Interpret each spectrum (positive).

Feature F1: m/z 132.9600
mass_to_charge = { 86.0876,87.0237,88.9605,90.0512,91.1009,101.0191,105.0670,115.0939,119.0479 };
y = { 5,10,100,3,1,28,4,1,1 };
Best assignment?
Likely inorganic or metal-containing ion. This scan alone may not settle the call. Confidence 0.78. It comes off at 1085 s.

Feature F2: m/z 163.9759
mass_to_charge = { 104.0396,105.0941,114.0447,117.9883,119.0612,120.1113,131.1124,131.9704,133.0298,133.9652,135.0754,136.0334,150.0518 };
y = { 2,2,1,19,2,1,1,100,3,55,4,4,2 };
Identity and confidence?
Likely inorganic or metal-containing ion. This scan alone may not settle the call. Confidence 0.63. It comes off at 1137 s.

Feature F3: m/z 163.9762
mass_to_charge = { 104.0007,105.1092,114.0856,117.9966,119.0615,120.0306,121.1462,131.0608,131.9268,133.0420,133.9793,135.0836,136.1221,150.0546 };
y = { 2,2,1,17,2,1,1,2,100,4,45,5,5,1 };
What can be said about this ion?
Likely inorganic or metal-containing ion. Confidence 0.80. It comes off at 973 s.

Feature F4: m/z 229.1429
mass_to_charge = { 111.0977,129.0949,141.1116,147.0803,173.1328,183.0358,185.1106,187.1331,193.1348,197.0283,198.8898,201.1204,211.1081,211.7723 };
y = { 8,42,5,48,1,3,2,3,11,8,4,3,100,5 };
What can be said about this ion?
Best ion formula, uncertain: C12H21O4+. This scan alone may not settle the call. Some main peaks are unassigned, so the spectrum may be mixed. It comes off at 958 s.

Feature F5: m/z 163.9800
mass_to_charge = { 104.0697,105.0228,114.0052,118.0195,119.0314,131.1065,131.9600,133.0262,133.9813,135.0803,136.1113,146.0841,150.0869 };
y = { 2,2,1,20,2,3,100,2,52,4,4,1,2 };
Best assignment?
Likely inorganic or metal-containing ion. This scan alone may not settle the call. Confidence 0.78. It comes off at 1090 s.

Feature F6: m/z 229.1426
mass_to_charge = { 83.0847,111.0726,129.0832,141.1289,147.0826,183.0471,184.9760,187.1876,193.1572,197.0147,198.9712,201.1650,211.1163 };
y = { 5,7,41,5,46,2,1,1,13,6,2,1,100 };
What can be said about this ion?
Best ion formula, uncertain: C12H21O4+. This scan alone may not settle the call. Some main peaks are unassigned, so the spectrum may be mixed. It comes off at 1142 s.

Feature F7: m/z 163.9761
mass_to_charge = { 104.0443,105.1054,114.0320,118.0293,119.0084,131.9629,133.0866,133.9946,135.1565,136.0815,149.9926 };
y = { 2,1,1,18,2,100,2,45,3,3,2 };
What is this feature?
Likely iron adduct ion: FeC3H8O4+. This scan alone may not settle the call. Confidence 0.86. It comes off at 1025 s.

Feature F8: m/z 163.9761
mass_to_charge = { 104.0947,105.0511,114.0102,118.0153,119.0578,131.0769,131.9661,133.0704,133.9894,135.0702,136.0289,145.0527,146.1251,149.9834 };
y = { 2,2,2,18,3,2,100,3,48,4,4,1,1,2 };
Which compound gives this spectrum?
Likely iron adduct ion: FeC3H8O4+. This scan alone may not settle the call. Confidence 0.82. It comes off at 1181 s.

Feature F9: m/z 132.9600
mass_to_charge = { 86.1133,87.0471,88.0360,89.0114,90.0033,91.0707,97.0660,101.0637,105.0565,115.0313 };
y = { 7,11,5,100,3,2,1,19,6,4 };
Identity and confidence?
Likely inorganic or metal-containing ion. This scan alone may not settle the call. Confidence 0.78. It comes off at 1182 s.

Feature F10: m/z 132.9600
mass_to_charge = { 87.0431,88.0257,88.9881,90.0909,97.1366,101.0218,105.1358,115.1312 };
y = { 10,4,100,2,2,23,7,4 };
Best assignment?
Likely inorganic or metal-containing ion. This scan alone may not settle the call. Confidence 0.78. It comes off at 1141 s.

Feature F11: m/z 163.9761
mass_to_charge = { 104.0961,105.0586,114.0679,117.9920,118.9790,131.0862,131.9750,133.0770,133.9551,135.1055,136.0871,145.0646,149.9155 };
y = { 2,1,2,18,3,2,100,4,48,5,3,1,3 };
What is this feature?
Likely inorganic or metal-containing ion. This scan alone may not settle the call. Confidence 0.70. It comes off at 1102 s.

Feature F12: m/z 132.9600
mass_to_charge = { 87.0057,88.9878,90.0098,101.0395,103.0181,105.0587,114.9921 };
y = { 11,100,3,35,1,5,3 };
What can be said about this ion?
Likely inorganic or metal-containing ion. This scan alone may not settle the call. Confidence 0.78. It comes off at 1054 s.

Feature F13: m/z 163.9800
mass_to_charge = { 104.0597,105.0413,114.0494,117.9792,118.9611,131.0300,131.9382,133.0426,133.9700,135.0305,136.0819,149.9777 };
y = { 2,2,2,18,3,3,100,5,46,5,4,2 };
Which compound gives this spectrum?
Likely inorganic or metal-containing ion. This scan alone may not settle the call. Confidence 0.78. It comes off at 984 s.

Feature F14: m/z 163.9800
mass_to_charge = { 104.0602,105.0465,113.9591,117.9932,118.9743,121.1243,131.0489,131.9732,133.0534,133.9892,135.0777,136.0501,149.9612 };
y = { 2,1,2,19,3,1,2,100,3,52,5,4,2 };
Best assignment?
Likely inorganic or metal-containing ion. This scan alone may not settle the call. Confidence 0.78. It comes off at 1146 s.

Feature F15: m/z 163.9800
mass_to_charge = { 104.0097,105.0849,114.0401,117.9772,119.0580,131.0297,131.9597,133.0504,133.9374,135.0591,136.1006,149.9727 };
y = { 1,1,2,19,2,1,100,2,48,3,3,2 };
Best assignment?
Likely inorganic or metal-containing ion. This scan alone may not settle the call. Confidence 0.78. It comes off at 1038 s.

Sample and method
Species: Homo sapiens
Instrument: LTQ Orbitrap Velos (Thermo Scientific)
Sample metadata: material: maternal plasma
Study: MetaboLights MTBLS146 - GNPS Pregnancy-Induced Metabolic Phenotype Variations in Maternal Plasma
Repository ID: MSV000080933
